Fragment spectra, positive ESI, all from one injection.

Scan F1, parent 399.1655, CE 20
[94.920:6]
[129.055:9] C6H9O3+
[147.065:6] C6H11O4+
[152.853:6]
[159.117:100] C12H15+
[199.073:8]
[199.112:8] C14H15O+
[223.096:7]
[223.131:27]
[230.733:6]
[283.027:12]
[286.038:6]
[299.128:7] C18H19O4+ loss of CH8O5
[303.088:7]
[327.124:6]
[341.030:6]
[343.084:8]
[343.777:6]
[359.043:7]
[363.144:83] C19H23O7+ loss of 2 H2O
[371.077:12]
[399.163:21] precursor
Ion C19H27O9+, likely [M+H]+ of C19H26O9; structure open. (p = 0.89).

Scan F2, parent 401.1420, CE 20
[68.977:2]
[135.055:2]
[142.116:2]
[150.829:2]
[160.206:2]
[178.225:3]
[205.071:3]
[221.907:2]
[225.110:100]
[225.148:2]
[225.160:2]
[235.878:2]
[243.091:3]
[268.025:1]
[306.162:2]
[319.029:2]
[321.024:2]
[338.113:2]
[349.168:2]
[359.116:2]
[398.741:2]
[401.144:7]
Precursor loses C6H8O6 to 225.110. Formula: undetermined. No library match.

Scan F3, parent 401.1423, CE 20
[55.085:2]
[94.960:2]
[153.127:6] C10H17O+
[158.837:2]
[166.896:2]
[170.197:1]
[176.967:1]
[207.138:2]
[214.918:2]
[225.110:100] C10H18NaO4+ loss of C6H8O6
[249.025:2]
[266.145:2]
[279.175:2]
[285.078:3]
[316.311:2]
[327.905:2]
[341.107:2]
[342.329:2]
[359.117:6]
[386.673:2]
[401.143:5] precursor
Ion C16H26NaO10+, likely [M+Na]+ of C16H26O10; structure open. This scan alone may not settle the call. (p = 0.79).

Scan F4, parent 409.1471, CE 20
[133.101:2]
[137.060:6] C8H9O2+
[141.018:3]
[151.112:3]
[159.117:1]
[199.021:2]
[215.107:2]
[233.079:2]
[233.115:100] C12H18NaO3+ loss of C6H8O6
[233.152:3]
[245.115:1]
[247.120:2]
[329.101:1]
[329.137:1]
[391.100:2]
[391.137:1]
[409.148:19] precursor
Best ion formula, uncertain: C18H26NaO9+. (p = 0.69).

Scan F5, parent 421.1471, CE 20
[69.088:1]
[71.086:4] C5H11+
[84.921:1]
[88.911:1]
[102.942:1]
[149.023:2] C8H5O3+
[150.026:1]
[178.227:2]
[214.996:1]
[217.792:1]
[232.928:2]
[245.079:6] C12H14NaO4+ loss of C7H12O5
[245.115:4] C13H18NaO3+ loss of C6H8O6
[256.250:1]
[292.128:1] C14H21NaO5+•
[299.744:1]
[341.136:4] C18H22NaO5+ loss of CH4O4
[351.391:1]
[356.994:1]
[403.136:7] C19H24NaO8+ loss of H2O
[421.147:100] precursor
Best ion formula, uncertain: C19H26NaO9+. (p = 0.80).

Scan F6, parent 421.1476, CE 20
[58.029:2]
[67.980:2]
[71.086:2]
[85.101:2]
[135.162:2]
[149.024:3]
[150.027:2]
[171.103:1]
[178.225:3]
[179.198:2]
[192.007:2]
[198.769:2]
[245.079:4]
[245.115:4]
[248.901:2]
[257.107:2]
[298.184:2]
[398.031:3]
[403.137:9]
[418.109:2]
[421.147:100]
Best ion formula, uncertain: C19H26NaO9+.

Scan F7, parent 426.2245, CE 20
[110.097:25] C7H12N+
[126.091:6] C7H12NO+
[141.018:5] C6H5O4+
[174.092:6] C11H12NO+
[197.129:37] C10H17N2O2+
[206.185:5]
[215.139:13] C10H19N2O3+
[222.095:7]
[241.118:100] C11H17N2O4+ loss of C9H15NO3
[250.090:6]
[250.107:5] C13H16NO4+ loss of C7H16N2O3
[277.192:23] C16H25N2O2+ loss of C4H7NO5
[283.129:32] C13H19N2O5+ loss of C7H13NO2
[321.181:5] C17H25N2O4+ loss of C3H7NO3
[349.929:5]
[366.202:19] C18H28N3O5+ loss of C2H4O2
[367.847:5]
[380.218:7] C19H30N3O5+ loss of CH2O2
[391.978:5]
[396.779:5]
[408.213:6] C20H30N3O6+ loss of H2O
[426.224:44] precursor
Best ion formula, uncertain: C20H32N3O7+. (p = 0.63).

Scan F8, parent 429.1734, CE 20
[53.018:1]
[87.052:2]
[104.870:2]
[121.003:2]
[131.949:2]
[177.128:2]
[182.159:2]
[235.170:2]
[236.128:3]
[253.141:100] C12H22NaO4+ loss of C6H8O6
[253.180:2]
[253.195:2]
[266.047:2]
[271.085:2]
[274.862:2]
[304.828:2]
[341.020:2]
[359.029:5]
[359.794:1]
[429.174:44] precursor
Ion C18H30NaO10+, likely [M+Na]+ of C18H30O10; structure open. This scan alone may not settle the call. (p = 0.90).

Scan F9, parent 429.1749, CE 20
[59.909:2]
[86.019:3]
[209.236:3]
[236.129:3]
[251.130:3]
[253.141:100] C12H22NaO4+ loss of C6H8O6
[257.023:3]
[264.060:4]
[294.200:3]
[302.731:2]
[332.900:3]
[359.029:8]
[429.174:55] precursor
Ion C18H30NaO10+, likely [M+Na]+ of C18H30O10; structure open. This scan alone may not settle the call. (p = 0.90).

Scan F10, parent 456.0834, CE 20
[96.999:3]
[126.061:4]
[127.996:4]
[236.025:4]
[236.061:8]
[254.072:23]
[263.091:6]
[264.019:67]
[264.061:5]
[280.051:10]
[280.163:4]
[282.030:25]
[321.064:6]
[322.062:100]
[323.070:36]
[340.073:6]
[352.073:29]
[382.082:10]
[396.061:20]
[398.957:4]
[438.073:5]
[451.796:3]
Precursor loses C2H2O3 to 382.082, C6H8O6 to 280.051. Formula: undetermined. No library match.

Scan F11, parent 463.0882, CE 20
[85.029:2]
[113.023:2]
[139.074:1]
[153.054:1]
[159.029:1]
[209.234:1]
[234.200:1]
[250.905:1]
[265.091:1]
[269.909:2]
[287.056:100] C15H11O6+ loss of C6H8O6
[308.838:1]
[399.831:2]
[431.074:1]
[439.847:1]
[452.051:2]
[M+H]+ of C21H18O12; probably Kaempferol 3-glucuronide, O=C(O)C1OC(Oc2c(-c3ccc(O)cc3)oc3cc(O)cc(O)c3c2=O)C(O)C(O)C1O or a near isomer. (p = 0.79).
Possible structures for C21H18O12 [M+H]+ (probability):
  Kaempferol 3-glucuronide, O=C(O)C1OC(Oc2c(-c3ccc(O)cc3)oc3cc(O)cc(O)c3c2=O)C(O)C(O)C1O (32%)
  something else (68%)

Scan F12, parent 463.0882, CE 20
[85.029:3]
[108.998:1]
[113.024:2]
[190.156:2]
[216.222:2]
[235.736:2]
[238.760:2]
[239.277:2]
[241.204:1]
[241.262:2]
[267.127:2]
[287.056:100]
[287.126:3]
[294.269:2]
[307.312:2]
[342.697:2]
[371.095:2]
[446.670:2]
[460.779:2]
Precursor loses C6H8O6 to 287.056. Ranked ion formulas (unconfirmed): C16H24NaO12S+ (score 0.10, explains 47%). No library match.

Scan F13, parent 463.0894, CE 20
[113.024:2]
[131.035:2]
[153.131:1]
[159.029:2]
[186.157:2]
[235.888:2]
[269.070:3]
[287.056:100] C15H11O6+ loss of C6H8O6
[288.991:2]
[300.276:1]
[364.081:2]
[421.082:2]
[M+H]+ of C21H18O12; probably Kaempferol 3-glucuronide, O=C(O)C1OC(Oc2c(-c3ccc(O)cc3)oc3cc(O)cc(O)c3c2=O)C(O)C(O)C1O or a near isomer. (p = 0.79).
Possible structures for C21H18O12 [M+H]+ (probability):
  Kaempferol 3-glucuronide, O=C(O)C1OC(Oc2c(-c3ccc(O)cc3)oc3cc(O)cc(O)c3c2=O)C(O)C(O)C1O (32%)
  something else (68%)

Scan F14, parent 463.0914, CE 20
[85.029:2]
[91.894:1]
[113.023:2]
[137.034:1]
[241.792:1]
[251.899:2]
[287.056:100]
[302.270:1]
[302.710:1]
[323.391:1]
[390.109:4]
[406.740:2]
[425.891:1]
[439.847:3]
Ranked ion formulas (unconfirmed): C18H23O12S+ (score 0.16, explains 46%). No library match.

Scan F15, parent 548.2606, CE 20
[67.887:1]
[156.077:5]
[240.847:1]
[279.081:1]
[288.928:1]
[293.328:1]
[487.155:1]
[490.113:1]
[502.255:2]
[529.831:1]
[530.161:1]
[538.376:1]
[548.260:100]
Precursor loses CH2O2 to 502.255. Small ions: 156.077 C6H10N3O2+. Ranked ion formulas (unconfirmed): C27H38N3O9+ (score 0.10, explains 33%). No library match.

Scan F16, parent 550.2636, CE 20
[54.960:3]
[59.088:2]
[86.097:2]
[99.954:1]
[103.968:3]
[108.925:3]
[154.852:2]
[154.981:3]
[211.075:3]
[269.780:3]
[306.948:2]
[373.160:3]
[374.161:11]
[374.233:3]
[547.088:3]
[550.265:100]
Best ion formula, uncertain: C28H40NO10+. This scan alone may not settle the call.

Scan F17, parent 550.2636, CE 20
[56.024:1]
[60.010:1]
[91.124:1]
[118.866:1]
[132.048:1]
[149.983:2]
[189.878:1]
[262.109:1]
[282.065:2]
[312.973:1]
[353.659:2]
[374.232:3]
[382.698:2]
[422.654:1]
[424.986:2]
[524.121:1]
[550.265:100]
Best ion formula, uncertain: C28H40NO10+. This scan alone may not settle the call.

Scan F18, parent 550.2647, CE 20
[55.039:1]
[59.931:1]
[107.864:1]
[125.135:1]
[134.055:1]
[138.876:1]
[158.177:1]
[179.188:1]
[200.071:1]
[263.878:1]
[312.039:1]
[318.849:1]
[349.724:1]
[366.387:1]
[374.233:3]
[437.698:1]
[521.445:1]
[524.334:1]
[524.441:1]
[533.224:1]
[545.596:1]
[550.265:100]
Best ion formula, uncertain: C28H40NO10+. This scan alone may not settle the call.

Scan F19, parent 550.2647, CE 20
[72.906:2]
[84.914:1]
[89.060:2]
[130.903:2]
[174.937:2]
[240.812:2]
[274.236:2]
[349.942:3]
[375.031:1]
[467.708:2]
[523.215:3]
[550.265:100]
Best ion formula, uncertain: C28H40NO10+. This scan alone may not settle the call.

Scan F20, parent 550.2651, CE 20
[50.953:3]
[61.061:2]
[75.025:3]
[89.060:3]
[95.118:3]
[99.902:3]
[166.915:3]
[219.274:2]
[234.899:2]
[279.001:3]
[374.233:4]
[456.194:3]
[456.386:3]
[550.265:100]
Best ion formula, uncertain: C28H40NO10+. This scan alone may not settle the call.

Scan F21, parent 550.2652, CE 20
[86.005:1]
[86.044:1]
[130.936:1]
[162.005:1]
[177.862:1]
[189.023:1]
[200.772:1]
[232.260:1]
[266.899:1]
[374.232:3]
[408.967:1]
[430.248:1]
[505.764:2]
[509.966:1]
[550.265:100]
Best ion formula, uncertain: C28H40NO10+. This scan alone may not settle the call.

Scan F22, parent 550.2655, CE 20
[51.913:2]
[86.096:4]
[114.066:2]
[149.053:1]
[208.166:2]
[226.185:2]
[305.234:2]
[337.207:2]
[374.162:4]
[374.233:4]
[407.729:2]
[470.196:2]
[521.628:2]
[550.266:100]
Best ion formula, uncertain: C28H40NO10+. This scan alone may not settle the call.

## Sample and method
Source given for the study: Homo sapiens
Title: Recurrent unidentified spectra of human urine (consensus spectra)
